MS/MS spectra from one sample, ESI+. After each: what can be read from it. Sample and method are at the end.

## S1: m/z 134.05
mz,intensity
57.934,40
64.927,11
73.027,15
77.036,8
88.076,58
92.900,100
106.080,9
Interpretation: Likely inorganic or metal-containing ion. This scan alone may not settle the call. Estimated probability 0.78. Retention time: 7.7 min.

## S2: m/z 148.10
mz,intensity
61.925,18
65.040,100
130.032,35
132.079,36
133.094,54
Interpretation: Likely inorganic or metal-containing ion. This scan alone may not settle the call. Estimated probability 0.78. Retention time: 7.7 min.

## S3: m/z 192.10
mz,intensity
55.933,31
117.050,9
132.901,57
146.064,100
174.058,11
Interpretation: Likely inorganic or metal-containing ion. This scan alone may not settle the call. Estimated probability 0.78. Retention time: 7.7 min.

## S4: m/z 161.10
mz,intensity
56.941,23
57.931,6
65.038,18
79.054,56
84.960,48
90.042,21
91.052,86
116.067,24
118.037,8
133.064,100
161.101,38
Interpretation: Likely inorganic or metal-containing ion. This scan alone may not settle the call. Estimated probability 0.78. Retention time: 7.7 min.

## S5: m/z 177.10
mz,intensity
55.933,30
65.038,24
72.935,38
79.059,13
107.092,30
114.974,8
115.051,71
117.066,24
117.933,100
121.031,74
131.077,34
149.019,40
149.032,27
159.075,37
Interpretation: Likely inorganic or metal-containing ion. This scan alone may not settle the call. Estimated probability 0.78. Retention time: 7.8 min.

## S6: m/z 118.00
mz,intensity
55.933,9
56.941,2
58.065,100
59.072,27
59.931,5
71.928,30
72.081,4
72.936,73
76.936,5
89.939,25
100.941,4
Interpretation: Likely inorganic or metal-containing ion. Estimated probability 0.80. Retention time: 7.8 min.

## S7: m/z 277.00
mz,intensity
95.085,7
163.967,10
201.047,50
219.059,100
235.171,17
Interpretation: Likely inorganic or metal-containing ion. This scan alone may not settle the call. Estimated probability 0.78. Retention time: 7.8 min.

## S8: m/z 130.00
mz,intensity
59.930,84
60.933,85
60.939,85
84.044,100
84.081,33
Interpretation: Likely inorganic or metal-containing ion. Estimated probability 0.80. Retention time: 7.8 min.

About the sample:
Source: Mus musculus
MS platform: ABI Sciex 5600 TripleTOF
Preparation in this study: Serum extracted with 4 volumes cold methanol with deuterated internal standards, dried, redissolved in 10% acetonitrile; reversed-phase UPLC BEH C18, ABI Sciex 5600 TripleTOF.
Material: serum
Treatment: none (chow diet)
Genotype: Ahr heterozygous (Ahr+/-)
Sample: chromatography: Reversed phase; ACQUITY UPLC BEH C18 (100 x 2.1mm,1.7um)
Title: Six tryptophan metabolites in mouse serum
